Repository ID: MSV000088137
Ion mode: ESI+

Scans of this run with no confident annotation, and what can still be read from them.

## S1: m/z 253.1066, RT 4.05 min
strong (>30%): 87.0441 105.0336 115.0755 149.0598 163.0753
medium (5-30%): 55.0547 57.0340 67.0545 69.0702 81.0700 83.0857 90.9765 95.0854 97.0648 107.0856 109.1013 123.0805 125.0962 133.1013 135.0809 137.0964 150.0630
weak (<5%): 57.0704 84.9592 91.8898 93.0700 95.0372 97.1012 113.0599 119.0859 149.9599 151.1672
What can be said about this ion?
C13H17O5+; most likely C13H16O5 as [M+H]+. No structure assigned. (p = 0.84).
Fragment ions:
- 55.0547: C4H7+
- 57.0340: C3H5O+
- 57.0704: C4H9+
- 67.0545: C5H7+
- 69.0702: C5H9+
- 81.0700: C6H9+
- 83.0857: C6H11+
- 87.0441: C4H7O2+
- 93.0700: C7H9+
- 95.0854: C7H11+
- 97.0648: C6H9O+
- 105.0336: C7H5O+
- 107.0856: C8H11+
- 109.1013: C8H13+
- 115.0755: C6H11O2+
- 119.0859: C9H11+
- 123.0805: C8H11O+
- 125.0962: C8H13O+
- 133.1013: C10H13+
- 135.0809: C9H11O+
- 137.0964: C9H13O+
- 149.0598: C9H9O2+
- 163.0753: C10H11O2+

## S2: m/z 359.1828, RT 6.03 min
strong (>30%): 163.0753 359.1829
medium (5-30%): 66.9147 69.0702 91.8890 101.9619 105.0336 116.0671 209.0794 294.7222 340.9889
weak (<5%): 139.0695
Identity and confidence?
Ion formula probably C19H28NaO5+. (p = 0.51).
Fragment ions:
- 69.0702: C5H9+
- 105.0336: C7H5O+
- 163.0753: C10H11O2+
- 209.0794: C9H14NaO4+
- 359.1829: precursor

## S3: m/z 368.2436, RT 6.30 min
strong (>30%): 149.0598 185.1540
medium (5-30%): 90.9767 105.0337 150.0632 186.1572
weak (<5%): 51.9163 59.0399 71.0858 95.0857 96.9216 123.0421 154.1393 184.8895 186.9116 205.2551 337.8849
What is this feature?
Tentatively 2-(2-nonanoyloxyethoxy)ethyl benzoate, CCCCCCCCC(=O)OCCOCCOC(=O)c1ccccc1 (C20H30O5, [M+NH4]+). Likely class: Benzene and substituted derivatives. (p = 0.56).
Fragment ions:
- 95.0857: C7H11+
- 105.0337: C7H5O+
- 149.0598: C9H9O2+
- 185.1540: C11H21O2+
Structure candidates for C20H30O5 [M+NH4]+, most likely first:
- 2-(2-nonanoyloxyethoxy)ethyl benzoate, CCCCCCCCC(=O)OCCOCCOC(=O)c1ccccc1 (0.56)
- none of these (0.44)

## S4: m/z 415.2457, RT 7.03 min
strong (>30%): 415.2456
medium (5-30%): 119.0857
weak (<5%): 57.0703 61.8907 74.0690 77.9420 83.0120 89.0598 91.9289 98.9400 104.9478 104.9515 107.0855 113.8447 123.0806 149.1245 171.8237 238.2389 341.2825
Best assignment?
Likely 2-(2-dodecanoyloxyethoxy)ethyl benzoate, CCCCCCCCCCCC(=O)OCCOCCOC(=O)c1ccccc1 or a close isomer (C23H36O5, [M+Na]+). Likely class: Benzene and substituted derivatives. Another ion of the same compound would help confirm this. (p = 0.73).
Fragment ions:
- 57.0703: C4H9+
- 83.0120: C4H3O2+
- 107.0855: C8H11+
- 119.0857: C9H11+
- 123.0806: C8H11O+
- 415.2456: precursor

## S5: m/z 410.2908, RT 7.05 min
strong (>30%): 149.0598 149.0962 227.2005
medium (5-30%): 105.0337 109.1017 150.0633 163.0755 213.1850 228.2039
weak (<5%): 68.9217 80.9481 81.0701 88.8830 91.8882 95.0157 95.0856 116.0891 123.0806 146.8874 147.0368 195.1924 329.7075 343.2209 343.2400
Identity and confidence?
Likely 2-(2-dodecanoyloxyethoxy)ethyl benzoate, CCCCCCCCCCCC(=O)OCCOCCOC(=O)c1ccccc1 or a close isomer (C23H36O5, [M+NH4]+). Likely class: Benzene and substituted derivatives. (p = 0.74).
Fragment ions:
- 81.0701: C6H9+
- 95.0856: C7H11+
- 105.0337: C7H5O+
- 109.1017: C8H13+
- 149.0598: C9H9O2+
- 149.0962: C10H13O+
- 163.0755: C10H11O2+
- 213.1850: C13H25O2+
- 227.2005: C14H27O2+
Structure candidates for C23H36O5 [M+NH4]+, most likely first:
- 2-(2-dodecanoyloxyethoxy)ethyl benzoate, CCCCCCCCCCCC(=O)OCCOCCOC(=O)c1ccccc1 (0.74)
- none of these (0.26)
